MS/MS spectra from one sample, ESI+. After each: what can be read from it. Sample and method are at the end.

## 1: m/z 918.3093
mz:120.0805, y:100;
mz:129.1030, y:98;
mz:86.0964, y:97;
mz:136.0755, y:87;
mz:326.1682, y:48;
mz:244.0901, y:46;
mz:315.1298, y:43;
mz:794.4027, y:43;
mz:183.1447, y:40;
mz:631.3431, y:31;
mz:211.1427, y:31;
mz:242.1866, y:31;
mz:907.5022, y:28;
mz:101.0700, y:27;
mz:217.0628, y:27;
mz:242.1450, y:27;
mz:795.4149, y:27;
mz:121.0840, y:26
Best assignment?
Fragments with one fitting formula: 136.0755 C8H10NO+, 120.0805 C8H10N+, 86.0964 C5H12N+. Often a marker: 136.0755 (tyrosine immonium), 120.0805 (phenylalanine immonium), 86.0964 (leucine or isoleucine immonium); isomers are possible. Retention 5.2 min.

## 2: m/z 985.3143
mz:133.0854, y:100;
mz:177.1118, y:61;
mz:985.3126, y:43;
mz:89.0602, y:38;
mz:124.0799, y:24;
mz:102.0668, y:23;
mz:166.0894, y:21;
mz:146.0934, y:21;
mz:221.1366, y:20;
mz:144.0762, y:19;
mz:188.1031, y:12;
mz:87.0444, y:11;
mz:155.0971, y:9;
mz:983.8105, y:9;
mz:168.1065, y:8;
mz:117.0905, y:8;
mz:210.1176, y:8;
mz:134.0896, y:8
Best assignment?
Fragments with one fitting formula: 133.0854 C6H13O3+, 117.0905 C6H13O2+, 87.0444 C4H7O2+. Often a marker: 133.0854 (polyethylene glycol unit); isomers are possible. Retention 4.9 min.

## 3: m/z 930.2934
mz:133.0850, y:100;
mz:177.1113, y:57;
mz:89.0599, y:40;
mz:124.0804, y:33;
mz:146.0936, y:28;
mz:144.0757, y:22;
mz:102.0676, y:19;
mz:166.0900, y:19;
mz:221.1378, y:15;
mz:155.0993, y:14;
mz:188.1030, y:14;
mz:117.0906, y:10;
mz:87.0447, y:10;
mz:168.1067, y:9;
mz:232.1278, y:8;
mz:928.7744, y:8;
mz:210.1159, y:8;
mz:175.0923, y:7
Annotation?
Fragments with one fitting formula: 117.0906 C6H13O2+, 89.0599 C4H9O2+. Often a marker: 89.0599 (polyethylene glycol unit); isomers are possible. Retention 4.8 min.

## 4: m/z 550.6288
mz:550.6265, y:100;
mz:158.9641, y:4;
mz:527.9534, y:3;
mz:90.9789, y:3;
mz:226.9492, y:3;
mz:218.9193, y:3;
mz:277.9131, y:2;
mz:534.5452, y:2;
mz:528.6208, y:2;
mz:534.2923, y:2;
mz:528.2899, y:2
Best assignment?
Likely inorganic or metal-containing ion. Confidence 0.65. Retention 12.2 min.

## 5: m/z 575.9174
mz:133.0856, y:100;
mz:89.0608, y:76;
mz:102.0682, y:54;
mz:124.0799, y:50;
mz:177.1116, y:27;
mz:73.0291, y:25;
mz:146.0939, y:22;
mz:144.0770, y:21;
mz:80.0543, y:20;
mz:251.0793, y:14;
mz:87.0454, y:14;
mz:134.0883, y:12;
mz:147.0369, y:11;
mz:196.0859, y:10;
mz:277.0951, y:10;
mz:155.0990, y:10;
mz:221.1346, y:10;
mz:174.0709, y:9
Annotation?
Fragments with one fitting formula: 133.0856 C6H13O3+. Often a marker: 133.0856 (polyethylene glycol unit); isomers are possible. Retention 4.9 min.

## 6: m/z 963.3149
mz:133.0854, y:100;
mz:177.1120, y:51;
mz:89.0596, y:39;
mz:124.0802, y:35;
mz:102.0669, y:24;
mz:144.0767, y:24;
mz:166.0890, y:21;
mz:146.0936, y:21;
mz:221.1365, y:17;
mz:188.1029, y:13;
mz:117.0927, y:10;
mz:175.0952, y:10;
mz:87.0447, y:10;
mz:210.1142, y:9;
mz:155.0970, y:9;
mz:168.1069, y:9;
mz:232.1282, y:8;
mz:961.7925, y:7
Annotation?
Fragments with one fitting formula: 133.0854 C6H13O3+, 89.0596 C4H9O2+. Often a marker: 133.0854 (polyethylene glycol unit), 89.0596 (polyethylene glycol unit); isomers are possible. Retention 4.9 min.

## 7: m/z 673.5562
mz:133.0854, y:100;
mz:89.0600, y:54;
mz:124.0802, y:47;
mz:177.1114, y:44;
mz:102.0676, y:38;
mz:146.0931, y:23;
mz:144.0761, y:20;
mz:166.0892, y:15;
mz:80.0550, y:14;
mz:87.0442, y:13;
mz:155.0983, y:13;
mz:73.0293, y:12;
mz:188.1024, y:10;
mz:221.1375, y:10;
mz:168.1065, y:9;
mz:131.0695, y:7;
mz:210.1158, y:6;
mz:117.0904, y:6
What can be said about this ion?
Fragments with one fitting formula: 133.0854 C6H13O3+, 89.0600 C4H9O2+, 87.0442 C4H7O2+. Often a marker: 133.0854 (polyethylene glycol unit), 89.0600 (polyethylene glycol unit); isomers are possible. Retention 4.9 min.

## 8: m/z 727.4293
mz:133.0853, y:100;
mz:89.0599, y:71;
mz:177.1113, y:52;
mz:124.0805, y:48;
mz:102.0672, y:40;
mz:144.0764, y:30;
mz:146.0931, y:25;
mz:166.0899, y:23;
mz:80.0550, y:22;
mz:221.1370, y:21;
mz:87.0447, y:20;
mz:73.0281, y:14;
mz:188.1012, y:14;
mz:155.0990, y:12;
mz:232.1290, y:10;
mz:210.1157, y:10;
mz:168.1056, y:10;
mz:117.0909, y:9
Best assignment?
Fragments with one fitting formula: 133.0853 C6H13O3+, 89.0599 C4H9O2+, 73.0281 C3H5O2+. Often a marker: 133.0853 (polyethylene glycol unit), 89.0599 (polyethylene glycol unit); isomers are possible. Retention 4.9 min.

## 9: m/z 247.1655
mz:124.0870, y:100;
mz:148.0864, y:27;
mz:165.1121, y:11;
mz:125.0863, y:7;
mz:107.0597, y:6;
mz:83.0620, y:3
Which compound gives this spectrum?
Peaks explained: 165.1121 C8H13N4+, 148.0864 C8H10N3+, 107.0597 C6H7N2+. Tentative composition C12H19N6+. Confidence 0.74. Retention 12.1 min.

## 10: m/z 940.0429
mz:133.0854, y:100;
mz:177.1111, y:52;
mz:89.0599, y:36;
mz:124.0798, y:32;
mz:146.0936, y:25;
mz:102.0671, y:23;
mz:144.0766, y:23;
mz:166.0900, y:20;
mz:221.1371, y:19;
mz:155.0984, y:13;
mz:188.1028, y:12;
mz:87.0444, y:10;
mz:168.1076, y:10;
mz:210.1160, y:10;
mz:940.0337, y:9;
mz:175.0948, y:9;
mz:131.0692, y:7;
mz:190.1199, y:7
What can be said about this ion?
Fragments with one fitting formula: 133.0854 C6H13O3+, 89.0599 C4H9O2+. Often a marker: 133.0854 (polyethylene glycol unit), 89.0599 (polyethylene glycol unit); isomers are possible. Retention 4.9 min.

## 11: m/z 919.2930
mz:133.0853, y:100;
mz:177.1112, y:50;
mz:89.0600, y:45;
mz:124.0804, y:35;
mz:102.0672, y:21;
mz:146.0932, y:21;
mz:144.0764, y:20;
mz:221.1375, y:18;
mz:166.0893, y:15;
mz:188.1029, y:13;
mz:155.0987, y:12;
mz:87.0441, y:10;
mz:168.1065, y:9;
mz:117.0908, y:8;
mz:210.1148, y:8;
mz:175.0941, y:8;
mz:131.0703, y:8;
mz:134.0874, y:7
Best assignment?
Fragments with one fitting formula: 133.0853 C6H13O3+, 89.0600 C4H9O2+, 87.0441 C4H7O2+. Often a marker: 133.0853 (polyethylene glycol unit), 89.0600 (polyethylene glycol unit); isomers are possible. Retention 4.8 min.

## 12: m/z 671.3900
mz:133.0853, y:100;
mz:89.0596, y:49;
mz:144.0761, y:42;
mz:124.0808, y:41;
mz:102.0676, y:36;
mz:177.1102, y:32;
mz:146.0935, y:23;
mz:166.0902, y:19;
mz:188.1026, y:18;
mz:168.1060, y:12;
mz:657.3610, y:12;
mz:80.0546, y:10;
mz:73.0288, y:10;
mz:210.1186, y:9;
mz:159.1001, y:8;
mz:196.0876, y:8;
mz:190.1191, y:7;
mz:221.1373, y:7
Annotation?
Fragments with one fitting formula: 133.0853 C6H13O3+, 89.0596 C4H9O2+. Often a marker: 133.0853 (polyethylene glycol unit), 89.0596 (polyethylene glycol unit); isomers are possible. Retention 5.0 min.

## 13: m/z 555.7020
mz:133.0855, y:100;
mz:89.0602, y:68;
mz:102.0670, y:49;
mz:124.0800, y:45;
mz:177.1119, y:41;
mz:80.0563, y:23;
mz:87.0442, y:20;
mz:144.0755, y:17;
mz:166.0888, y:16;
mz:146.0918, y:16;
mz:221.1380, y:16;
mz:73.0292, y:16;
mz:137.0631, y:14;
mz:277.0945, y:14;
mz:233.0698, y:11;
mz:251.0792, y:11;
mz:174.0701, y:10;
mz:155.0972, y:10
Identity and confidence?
Fragments with one fitting formula: 133.0855 C6H13O3+, 87.0442 C4H7O2+. Often a marker: 133.0855 (polyethylene glycol unit); isomers are possible. Retention 5.0 min.

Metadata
Species: Homo sapiens
Acquired on: impact
Sample: material: intestinal biopsy; clinical group: inflammatory bowel disease
Keywords: IBD, Biopsy, GNPS, metabolomics
